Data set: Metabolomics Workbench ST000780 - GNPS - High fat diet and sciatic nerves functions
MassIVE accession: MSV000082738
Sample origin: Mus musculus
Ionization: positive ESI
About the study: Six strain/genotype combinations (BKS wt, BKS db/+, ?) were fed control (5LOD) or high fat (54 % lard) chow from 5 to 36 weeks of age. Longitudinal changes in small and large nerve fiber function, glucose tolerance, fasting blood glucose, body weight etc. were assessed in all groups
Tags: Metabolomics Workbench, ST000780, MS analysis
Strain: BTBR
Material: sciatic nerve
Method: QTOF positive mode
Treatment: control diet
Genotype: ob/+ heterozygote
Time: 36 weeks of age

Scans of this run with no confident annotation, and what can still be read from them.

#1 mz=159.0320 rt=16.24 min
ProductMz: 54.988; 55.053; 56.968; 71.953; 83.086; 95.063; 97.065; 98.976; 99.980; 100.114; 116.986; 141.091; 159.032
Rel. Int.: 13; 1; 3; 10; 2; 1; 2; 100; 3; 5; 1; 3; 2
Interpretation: Likely inorganic or metal-containing ion. Estimated probability 0.80.

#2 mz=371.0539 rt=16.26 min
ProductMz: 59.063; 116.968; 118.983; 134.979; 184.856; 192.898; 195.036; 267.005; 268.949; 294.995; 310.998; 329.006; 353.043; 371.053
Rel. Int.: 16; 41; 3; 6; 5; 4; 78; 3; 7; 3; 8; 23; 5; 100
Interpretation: Likely metal adduct ion. Estimated probability 0.78.

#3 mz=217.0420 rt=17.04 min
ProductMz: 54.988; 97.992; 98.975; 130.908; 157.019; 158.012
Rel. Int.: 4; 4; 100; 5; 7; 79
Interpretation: Reads as iron adduct ion (FeC10H13N2+). Estimated probability 0.71.

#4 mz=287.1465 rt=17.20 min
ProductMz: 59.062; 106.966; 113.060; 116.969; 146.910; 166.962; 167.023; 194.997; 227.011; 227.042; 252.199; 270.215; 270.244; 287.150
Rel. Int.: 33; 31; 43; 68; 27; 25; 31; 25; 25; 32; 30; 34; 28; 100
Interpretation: Formula: undetermined. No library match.

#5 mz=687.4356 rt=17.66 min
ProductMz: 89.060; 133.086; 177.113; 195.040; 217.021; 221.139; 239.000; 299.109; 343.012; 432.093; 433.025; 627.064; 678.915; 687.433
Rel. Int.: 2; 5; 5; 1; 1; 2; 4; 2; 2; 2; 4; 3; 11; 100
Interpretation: Fragments with one fitting formula: 133.086 C6H13O3+, 89.060 C4H9O2+. Formula: undetermined. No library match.

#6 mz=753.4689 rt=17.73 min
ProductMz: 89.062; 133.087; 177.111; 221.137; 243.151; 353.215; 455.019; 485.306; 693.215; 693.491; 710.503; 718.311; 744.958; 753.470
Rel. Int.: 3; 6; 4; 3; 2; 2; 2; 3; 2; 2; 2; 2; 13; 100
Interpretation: Fragments with one fitting formula: 133.087 C6H13O3+. Formula: undetermined. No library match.
